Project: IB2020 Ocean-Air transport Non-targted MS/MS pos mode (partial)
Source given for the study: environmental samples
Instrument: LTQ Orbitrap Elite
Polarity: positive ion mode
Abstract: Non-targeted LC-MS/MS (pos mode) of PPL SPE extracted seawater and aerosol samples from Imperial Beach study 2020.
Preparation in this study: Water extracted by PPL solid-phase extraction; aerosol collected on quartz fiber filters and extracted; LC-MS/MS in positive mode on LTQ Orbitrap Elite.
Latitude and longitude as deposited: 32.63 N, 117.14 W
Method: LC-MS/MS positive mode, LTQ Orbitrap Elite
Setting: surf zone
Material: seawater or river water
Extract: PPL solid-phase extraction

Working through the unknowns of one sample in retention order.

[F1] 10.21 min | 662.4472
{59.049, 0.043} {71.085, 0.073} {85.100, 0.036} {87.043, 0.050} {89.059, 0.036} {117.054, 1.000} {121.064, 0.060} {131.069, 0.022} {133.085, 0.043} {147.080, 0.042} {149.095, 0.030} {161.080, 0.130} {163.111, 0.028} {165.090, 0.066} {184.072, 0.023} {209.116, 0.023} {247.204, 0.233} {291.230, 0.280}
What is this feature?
[M+NH4]+ of C34H60O11; a weak lead is CCCCCCCCCc1ccc(OCCOCCOCCOCCOCCOCCOCCOCCOCC(=O)OC)cc1 or something close to it. Estimated probability 0.53.
Structure candidates for C34H60O11 [M+NH4]+, most likely first: 0.40 CCCCCCCCCc1ccc(OCCOCCOCCOCCOCCOCCOCCOCCOCC(=O)OC)cc1; 0.05 CCCCCCCCCc1ccc(OCCOCCOCCOCCOCCOCCOCCOCCOCCC(=O)O)cc1; 0.03 CCC(C)(C)CC(C)(C)c1ccc(OCCOCCOCCOCCOCCOCCOCCOCCOCC(=O)OC)cc1 (in silico); 0.52 something else
Fragment ions: 291.230 C19H31O2+; 247.204 C17H27O+; 165.090 C10H13O2+; 161.080 C7H13O4+; 147.080 C10H11O+; 133.085 C6H13O3+; 121.064 C8H9O+; 117.054 C5H9O3+; 87.043 C4H7O2+; 71.085 C5H11+; 59.049 C3H7O+

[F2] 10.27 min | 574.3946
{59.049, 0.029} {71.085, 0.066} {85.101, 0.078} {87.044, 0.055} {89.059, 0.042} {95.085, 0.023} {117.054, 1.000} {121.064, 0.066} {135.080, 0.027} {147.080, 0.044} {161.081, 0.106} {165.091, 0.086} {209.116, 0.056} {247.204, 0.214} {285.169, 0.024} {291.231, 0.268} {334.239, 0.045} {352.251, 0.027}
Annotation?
[M+NH4]+ of C30H52O9; a weak lead is CCCCCCCCCc1ccc(OCCOCCOCCOCCOCCOCCOCC(=O)OC)cc1 or something close to it. Estimated probability 0.53.
Structure candidates for C30H52O9 [M+NH4]+, most likely first: 0.41 CCCCCCCCCc1ccc(OCCOCCOCCOCCOCCOCCOCC(=O)OC)cc1; 0.19 CCCCCCCCCc1ccc(OCCOCCOCCOCCOCCOCCOCCC(=O)O)cc1; 0.40 something else
Fragment ions: 291.231 C19H31O2+; 247.204 C17H27O+; 209.116 C12H17O3+; 165.091 C10H13O2+; 161.081 C7H13O4+; 147.080 C10H11O+; 121.064 C8H9O+; 117.054 C5H9O3+; 89.059 C4H9O2+; 87.044 C4H7O2+; 85.101 C6H13+; 71.085 C5H11+

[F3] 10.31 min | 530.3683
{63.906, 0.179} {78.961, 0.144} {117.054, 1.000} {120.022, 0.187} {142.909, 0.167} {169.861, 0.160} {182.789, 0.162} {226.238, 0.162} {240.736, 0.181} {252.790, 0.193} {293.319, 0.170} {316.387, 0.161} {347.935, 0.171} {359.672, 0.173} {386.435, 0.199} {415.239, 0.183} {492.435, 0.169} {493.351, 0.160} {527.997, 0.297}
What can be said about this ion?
The ion is C28H52NO8+. This scan alone may not settle the call.

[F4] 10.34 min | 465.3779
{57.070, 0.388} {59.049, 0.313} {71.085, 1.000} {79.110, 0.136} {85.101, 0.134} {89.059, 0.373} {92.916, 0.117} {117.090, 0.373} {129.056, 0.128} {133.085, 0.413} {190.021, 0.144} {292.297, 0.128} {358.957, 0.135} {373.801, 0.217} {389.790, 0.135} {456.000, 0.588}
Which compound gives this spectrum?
[M+H]+ of C25H52O7; a weak lead is CCCCCCCCCCCCCOCCOCCOCCOCCOCCOCCO or something close to it. Estimated probability 0.50.
Structure candidates for C25H52O7 [M+H]+, most likely first: 0.36 CCCCCCCCCCCCCOCCOCCOCCOCCOCCOCCO; 0.04 CCCCCCCCCCCCCCOCC(O)COCCOCCOCCOCCO; 0.60 something else
Fragment ions: 117.090 C6H13O2+; 85.101 C6H13+; 71.085 C5H11+; 59.049 C3H7O+; 57.070 C4H9+

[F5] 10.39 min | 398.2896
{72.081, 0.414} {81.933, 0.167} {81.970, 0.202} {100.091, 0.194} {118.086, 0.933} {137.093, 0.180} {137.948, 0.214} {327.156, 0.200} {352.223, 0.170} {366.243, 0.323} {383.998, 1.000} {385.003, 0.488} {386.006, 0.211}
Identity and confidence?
The ion is C22H40NO5+. This scan alone may not settle the call.

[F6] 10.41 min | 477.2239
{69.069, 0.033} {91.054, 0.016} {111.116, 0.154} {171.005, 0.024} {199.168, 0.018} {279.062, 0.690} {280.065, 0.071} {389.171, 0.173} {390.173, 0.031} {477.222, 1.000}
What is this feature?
[M+Na]+ of C27H34O6; a weak lead is CC(C)C(=O)OCC(C)(C)C(OC(=O)c1ccccc1C(=O)OCc1ccccc1)C(C)C or something close to it. Estimated probability 0.56.
Structure candidates for C27H34O6 [M+Na]+, most likely first: 0.56 CC(C)C(=O)OCC(C)(C)C(OC(=O)c1ccccc1C(=O)OCc1ccccc1)C(C)C; 0.08 CCCC(=O)OCC(C)(C)C(OC(=O)c1ccccc1C(=O)OCc1ccccc1)C(C)C; 0.03 CC(C)C(=O)OC(C(C)C)C(C)(C)COC(=O)c1ccccc1C(=O)OCc1ccccc1 (in silico); 0.33 something else
Fragment ions: 477.222 C27H34NaO6+ precursor; 389.171 C23H26NaO4+ (C4H8O2 lost); 279.062 C15H12NaO4+; 111.116 C8H15+; 69.069 C5H9+

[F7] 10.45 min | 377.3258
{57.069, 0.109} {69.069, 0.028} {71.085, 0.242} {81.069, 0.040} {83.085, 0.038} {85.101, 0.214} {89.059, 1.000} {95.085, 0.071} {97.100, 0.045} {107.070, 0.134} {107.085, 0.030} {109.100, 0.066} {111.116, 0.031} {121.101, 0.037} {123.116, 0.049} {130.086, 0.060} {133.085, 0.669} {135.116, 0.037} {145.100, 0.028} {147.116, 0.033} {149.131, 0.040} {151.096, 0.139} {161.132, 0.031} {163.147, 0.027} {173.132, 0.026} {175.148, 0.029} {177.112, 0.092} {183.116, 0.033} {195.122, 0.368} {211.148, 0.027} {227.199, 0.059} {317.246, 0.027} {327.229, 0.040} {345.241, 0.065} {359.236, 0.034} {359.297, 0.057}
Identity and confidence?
[M+H]+ of C21H44O5; a weak lead is 2-[2-[2-(2-tridecoxyethoxy)ethoxy]ethoxy]ethanol, CCCCCCCCCCCCCOCCOCCOCCOCCO or something close to it. Likely class: Organooxygen compounds. Estimated probability 0.56.
Structure candidates for C21H44O5 [M+H]+, most likely first: 0.56 2-[2-[2-(2-tridecoxyethoxy)ethoxy]ethoxy]ethanol, CCCCCCCCCCCCCOCCOCCOCCOCCO; 0.44 something else
Fragment ions: 195.122 C8H19O5+; 151.096 C6H15O4+; 123.116 C9H15+; 109.100 C8H13+; 107.070 C4H11O3+; 97.100 C7H13+; 95.085 C7H11+; 85.101 C6H13+; 71.085 C5H11+; 57.069 C4H9+

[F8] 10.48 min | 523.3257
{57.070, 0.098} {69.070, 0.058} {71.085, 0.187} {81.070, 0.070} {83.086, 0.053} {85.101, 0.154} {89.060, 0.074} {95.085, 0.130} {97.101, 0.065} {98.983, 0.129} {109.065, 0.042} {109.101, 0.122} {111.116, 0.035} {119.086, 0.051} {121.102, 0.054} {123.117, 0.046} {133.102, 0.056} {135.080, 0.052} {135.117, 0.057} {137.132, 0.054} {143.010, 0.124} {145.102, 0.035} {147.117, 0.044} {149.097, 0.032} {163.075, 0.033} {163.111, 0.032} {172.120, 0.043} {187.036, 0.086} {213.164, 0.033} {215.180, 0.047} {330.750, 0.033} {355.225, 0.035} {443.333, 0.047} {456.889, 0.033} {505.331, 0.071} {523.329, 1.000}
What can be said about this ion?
Low-mass fragments fit 163.111 C11H15O+, 147.117 C11H15+, 137.132 C10H17+, 111.116 C8H15+, 109.101 C8H13+, 109.065 C7H9O+, 97.101 C7H13+, 95.085 C7H11+, 89.060 C4H9O2+, 85.101 C6H13+, 71.085 C5H11+, 69.070 C5H9+. Commonly read as 89.060 (polyethylene glycol unit), though other structures fit. No formula scored well. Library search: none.

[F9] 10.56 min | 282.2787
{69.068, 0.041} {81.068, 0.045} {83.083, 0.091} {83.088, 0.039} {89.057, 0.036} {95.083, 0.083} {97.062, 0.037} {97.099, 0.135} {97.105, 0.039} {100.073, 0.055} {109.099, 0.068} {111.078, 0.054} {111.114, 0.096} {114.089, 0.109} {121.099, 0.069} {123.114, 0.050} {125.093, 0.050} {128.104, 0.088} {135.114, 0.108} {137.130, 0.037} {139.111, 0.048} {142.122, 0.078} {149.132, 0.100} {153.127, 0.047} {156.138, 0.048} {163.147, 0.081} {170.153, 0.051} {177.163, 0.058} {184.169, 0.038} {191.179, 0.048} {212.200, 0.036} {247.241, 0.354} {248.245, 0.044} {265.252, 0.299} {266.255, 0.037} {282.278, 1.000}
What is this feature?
The ion is C18H36NO+. This scan alone may not settle the call.

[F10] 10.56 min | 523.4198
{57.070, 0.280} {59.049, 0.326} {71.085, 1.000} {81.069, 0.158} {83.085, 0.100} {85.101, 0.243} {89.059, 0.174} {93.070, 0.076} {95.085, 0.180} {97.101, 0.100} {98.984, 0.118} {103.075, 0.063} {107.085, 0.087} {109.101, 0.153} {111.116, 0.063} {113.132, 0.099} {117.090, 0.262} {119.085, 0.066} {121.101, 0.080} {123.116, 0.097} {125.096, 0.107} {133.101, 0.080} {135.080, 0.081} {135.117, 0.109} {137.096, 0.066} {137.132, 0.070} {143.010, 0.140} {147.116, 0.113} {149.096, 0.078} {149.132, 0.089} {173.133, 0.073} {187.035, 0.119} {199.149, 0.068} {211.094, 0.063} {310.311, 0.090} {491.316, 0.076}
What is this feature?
C28H59O8+; most likely C28H58O8 as [M+H]+. No structure assigned. This scan alone may not settle the call. Estimated probability 0.91.
Structure candidates for C28H58O8 [M+H]+, most likely first: 0.43 CCCCCCCCCCCCCCOCCOCCOCCOCCOCCOCCOCCO; 0.57 something else
Fragment ions: 173.133 C13H17+; 149.132 C11H17+; 149.096 C10H13O+; 147.116 C11H15+; 137.132 C10H17+; 137.096 C9H13O+; 135.117 C10H15+; 135.080 C9H11O+; 133.101 C10H13+; 125.096 C8H13O+; 123.116 C9H15+; 121.101 C9H13+; 119.085 C9H11+; 117.090 C6H13O2+; 113.132 C8H17+; 111.116 C8H15+; 109.101 C8H13+; 107.085 C8H11+; 103.075 C5H11O2+; 97.101 C7H13+; 95.085 C7H11+; 93.070 C7H9+; 85.101 C6H13+; 83.085 C6H11+; 81.069 C6H9+; 71.085 C5H11+; 59.049 C3H7O+; 57.070 C4H9+

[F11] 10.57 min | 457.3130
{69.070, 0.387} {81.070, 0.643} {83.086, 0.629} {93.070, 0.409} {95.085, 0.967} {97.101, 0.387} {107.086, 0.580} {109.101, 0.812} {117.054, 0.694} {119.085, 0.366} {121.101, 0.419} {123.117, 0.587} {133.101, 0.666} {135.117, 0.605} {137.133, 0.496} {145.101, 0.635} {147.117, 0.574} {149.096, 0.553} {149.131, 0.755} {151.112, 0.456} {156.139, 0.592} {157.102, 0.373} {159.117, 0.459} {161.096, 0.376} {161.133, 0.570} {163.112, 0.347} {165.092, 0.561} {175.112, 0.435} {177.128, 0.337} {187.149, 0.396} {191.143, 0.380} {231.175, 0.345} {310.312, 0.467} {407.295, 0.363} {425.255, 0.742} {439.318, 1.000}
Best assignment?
The ion is C23H46NaO7+. This ion alone may not settle the call. Estimated probability 0.92.
Fragment ions: 177.128 C12H17O+; 175.112 C12H15O+; 163.112 C11H15O+; 161.096 C11H13O+; 159.117 C12H15+; 149.131 C11H17+; 149.096 C10H13O+; 145.101 C11H13+; 137.133 C10H17+; 135.117 C10H15+; 133.101 C10H13+; 123.117 C9H15+; 121.101 C9H13+; 119.085 C9H11+; 117.054 C5H9O3+; 109.101 C8H13+; 107.086 C8H11+; 97.101 C7H13+; 95.085 C7H11+; 93.070 C7H9+; 83.086 C6H11+; 81.070 C6H9+; 69.070 C5H9+

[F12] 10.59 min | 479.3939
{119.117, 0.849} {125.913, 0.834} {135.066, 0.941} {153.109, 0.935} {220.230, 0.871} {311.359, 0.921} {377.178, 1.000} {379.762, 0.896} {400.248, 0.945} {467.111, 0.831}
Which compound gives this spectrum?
Ion formula probably C26H55O7+. This scan alone may not settle the call.

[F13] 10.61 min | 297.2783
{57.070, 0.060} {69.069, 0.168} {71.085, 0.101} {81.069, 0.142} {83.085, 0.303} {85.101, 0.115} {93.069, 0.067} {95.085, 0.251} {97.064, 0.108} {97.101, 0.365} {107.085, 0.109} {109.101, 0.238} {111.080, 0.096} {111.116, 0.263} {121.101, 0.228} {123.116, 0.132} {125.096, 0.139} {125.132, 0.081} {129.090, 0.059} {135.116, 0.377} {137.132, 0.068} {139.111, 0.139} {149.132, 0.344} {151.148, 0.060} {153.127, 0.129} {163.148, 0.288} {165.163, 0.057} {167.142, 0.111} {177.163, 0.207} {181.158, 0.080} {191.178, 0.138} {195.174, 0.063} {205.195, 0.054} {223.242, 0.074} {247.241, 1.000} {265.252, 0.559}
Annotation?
C19H37O2+; most likely C19H36O2 as [M+H]+. No structure assigned. Likely class: Fatty Acyls. Estimated probability 0.84.
Fragment ions: 265.252 C18H33O+ (CH4O lost); 247.241 C18H31+ (CH6O2 lost); 223.242 C16H31+ (C3H6O2 lost); 195.174 C13H23O+; 181.158 C12H21O+; 167.142 C11H19O+; 165.163 C12H21+; 163.148 C12H19+; 153.127 C10H17O+; 151.148 C11H19+; 149.132 C11H17+; 139.111 C9H15O+; 137.132 C10H17+; 135.116 C10H15+; 129.090 C7H13O2+; 125.132 C9H17+; 125.096 C8H13O+; 123.116 C9H15+; 121.101 C9H13+; 111.116 C8H15+; 111.080 C7H11O+; 109.101 C8H13+; 107.085 C8H11+; 97.101 C7H13+; 97.064 C6H9O+; 95.085 C7H11+; 93.069 C7H9+; 85.101 C6H13+; 83.085 C6H11+; 81.069 C6H9+; 71.085 C5H11+; 69.069 C5H9+; 57.070 C4H9+

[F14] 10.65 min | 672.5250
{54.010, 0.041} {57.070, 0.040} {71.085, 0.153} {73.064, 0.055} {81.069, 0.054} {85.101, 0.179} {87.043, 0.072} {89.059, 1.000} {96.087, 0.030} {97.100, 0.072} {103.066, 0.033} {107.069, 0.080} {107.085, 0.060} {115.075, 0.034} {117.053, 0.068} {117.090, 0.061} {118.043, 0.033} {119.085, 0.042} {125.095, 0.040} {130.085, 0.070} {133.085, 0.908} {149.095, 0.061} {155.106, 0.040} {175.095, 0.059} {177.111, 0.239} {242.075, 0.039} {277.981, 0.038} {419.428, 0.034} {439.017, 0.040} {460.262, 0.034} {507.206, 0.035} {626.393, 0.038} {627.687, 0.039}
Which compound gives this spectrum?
[M+NH4]+ of C34H70O11; a weak lead is CCCCCCCCCCCCCCOCCOCCOCCOCCOCCOCCOCCOCCOCCOCCO or something close to it. Estimated probability 0.52.
Structure candidates for C34H70O11 [M+NH4]+, most likely first: 0.42 CCCCCCCCCCCCCCOCCOCCOCCOCCOCCOCCOCCOCCOCCOCCO; 0.58 something else
Fragment ions: 177.111 C8H17O4+; 175.095 C8H15O4+; 155.106 C9H15O2+; 149.095 C10H13O+; 133.085 C6H13O3+; 125.095 C8H13O+; 119.085 C9H11+; 117.090 C6H13O2+; 117.053 C5H9O3+; 107.085 C8H11+; 107.069 C4H11O3+; 97.100 C7H13+; 89.059 C4H9O2+; 87.043 C4H7O2+; 85.101 C6H13+; 81.069 C6H9+; 73.064 C4H9O+; 71.085 C5H11+

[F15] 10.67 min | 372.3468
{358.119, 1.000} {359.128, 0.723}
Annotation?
The ion is C22H46NO3+. This scan alone may not settle the call.

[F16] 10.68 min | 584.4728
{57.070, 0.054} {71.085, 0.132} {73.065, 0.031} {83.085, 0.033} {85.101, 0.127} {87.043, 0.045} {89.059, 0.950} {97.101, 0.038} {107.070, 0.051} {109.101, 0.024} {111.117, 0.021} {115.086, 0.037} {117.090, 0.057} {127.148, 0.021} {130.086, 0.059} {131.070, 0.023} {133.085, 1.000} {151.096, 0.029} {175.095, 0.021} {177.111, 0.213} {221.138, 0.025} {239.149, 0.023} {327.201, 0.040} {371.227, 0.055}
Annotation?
[M+NH4]+ of C30H62O9; a weak lead is CCCCCCCCCCCCCCOCCOCCOCCOCCOCCOCCOCCOCCO or something close to it. Likely class: Organooxygen compounds. Estimated probability 0.57.
Structure candidates for C30H62O9 [M+NH4]+, most likely first: 0.57 CCCCCCCCCCCCCCOCCOCCOCCOCCOCCOCCOCCOCCO; 0.43 something else
Fragment ions: 177.111 C8H17O4+; 133.085 C6H13O3+; 117.090 C6H13O2+; 107.070 C4H11O3+; 89.059 C4H9O2+; 87.043 C4H7O2+; 85.101 C6H13+; 71.085 C5H11+; 57.070 C4H9+
